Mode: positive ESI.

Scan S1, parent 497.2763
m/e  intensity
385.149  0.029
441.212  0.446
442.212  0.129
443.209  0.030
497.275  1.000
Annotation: Best ion formula, uncertain: C26H34N8NaO+. A better scan would help confirm this. Elutes at 337 s.
Assigned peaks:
- 385.149 C18H18N8NaO+
- 441.212 C22H26N8NaO+ (loss of C4H8)
- 497.275 C26H34N8NaO+ (precursor)

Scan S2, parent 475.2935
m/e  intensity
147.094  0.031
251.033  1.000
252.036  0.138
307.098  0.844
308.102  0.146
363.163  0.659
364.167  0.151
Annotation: Best ion formula, uncertain: C26H35N8O+. Another ion of the same compound would help confirm this. Much of the strong signal is not assigned to this ion. Elutes at 339 s.

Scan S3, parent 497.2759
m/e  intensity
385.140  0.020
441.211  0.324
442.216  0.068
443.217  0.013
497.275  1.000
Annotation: Best ion formula, uncertain: C26H34N8NaO+. A better scan would help confirm this. Elutes at 339 s.
Assigned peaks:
- 441.211 C22H26N8NaO+ (loss of C4H8)
- 497.275 C26H34N8NaO+ (precursor)

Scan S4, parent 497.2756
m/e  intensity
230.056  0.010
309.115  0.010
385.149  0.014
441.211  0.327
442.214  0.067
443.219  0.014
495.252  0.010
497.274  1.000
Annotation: Best ion formula, uncertain: C26H34N8NaO+. A better scan would help confirm this. Elutes at 340 s.
Assigned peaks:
- 385.149 C18H18N8NaO+
- 441.211 C22H26N8NaO+ (loss of C4H8)
- 497.274 C26H34N8NaO+ (precursor)

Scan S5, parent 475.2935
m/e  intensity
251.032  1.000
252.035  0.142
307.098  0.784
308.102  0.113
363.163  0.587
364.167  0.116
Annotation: Best ion formula, uncertain: C26H35N8O+. Another ion of the same compound would help confirm this. Much of the strong signal is not assigned to this ion. Elutes at 341 s.

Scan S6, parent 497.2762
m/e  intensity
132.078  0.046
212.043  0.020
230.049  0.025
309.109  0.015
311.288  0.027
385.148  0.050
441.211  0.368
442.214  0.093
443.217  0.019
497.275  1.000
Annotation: Best ion formula, uncertain: C26H34N8NaO+. A better scan would help confirm this. Elutes at 342 s.
Assigned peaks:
- 132.078 C7H11NNa+
- 441.211 C22H26N8NaO+ (loss of C4H8)
- 497.275 C26H34N8NaO+ (precursor)

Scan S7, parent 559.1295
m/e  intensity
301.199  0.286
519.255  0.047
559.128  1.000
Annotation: Best ion formula, uncertain: C26H25ClN6NaO3S+. A better scan would help confirm this. Elutes at 373 s.

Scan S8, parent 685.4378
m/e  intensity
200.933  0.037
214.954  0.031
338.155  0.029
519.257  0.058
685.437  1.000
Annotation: Best ion formula, uncertain: C42H63NaO4P+. A better scan would help confirm this. Elutes at 391 s.

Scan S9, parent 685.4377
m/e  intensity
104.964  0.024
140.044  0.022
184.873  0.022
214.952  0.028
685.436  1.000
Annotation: Best ion formula, uncertain: C42H63NaO4P+. A better scan would help confirm this. Elutes at 393 s.

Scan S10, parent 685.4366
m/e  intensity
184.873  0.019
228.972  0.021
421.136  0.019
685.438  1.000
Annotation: Best ion formula, uncertain: C42H63NaO4P+. Another ion of the same compound would help confirm this. Elutes at 411 s.

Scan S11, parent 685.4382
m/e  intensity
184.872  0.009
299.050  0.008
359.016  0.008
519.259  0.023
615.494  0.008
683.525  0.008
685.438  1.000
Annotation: The ion is C42H63NaO4P+. Another ion of the same compound would help confirm this. Elutes at 415 s.

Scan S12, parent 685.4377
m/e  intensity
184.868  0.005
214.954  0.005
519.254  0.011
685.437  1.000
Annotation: The ion is C42H63NaO4P+. Another ion of the same compound would help confirm this. Elutes at 436 s.

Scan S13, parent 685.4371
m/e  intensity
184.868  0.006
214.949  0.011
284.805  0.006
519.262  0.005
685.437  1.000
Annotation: Best ion formula, uncertain: C37H67O7P2+. A better scan would help confirm this. Elutes at 439 s.

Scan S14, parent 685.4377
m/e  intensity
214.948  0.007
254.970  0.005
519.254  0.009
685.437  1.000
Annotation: The ion is C42H63NaO4P+. Another ion of the same compound would help confirm this. Elutes at 441 s.

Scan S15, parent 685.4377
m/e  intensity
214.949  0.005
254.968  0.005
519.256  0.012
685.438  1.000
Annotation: The ion is C42H63NaO4P+. Another ion of the same compound would help confirm this. Elutes at 443 s.

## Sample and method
Species named by the depositors: Skin microbe isolates
Instrument: impact HD
Preparation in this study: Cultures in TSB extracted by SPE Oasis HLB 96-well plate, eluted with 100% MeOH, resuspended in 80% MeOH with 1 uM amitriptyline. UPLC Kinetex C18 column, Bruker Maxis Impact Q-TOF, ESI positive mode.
Extract: SPE HLB, 100% MeOH elution
Material: culture extract of skin isolate
Setting: human skin isolate
Medium: TSB
Dataset: Human Skin Microbiome Isolates
Tags: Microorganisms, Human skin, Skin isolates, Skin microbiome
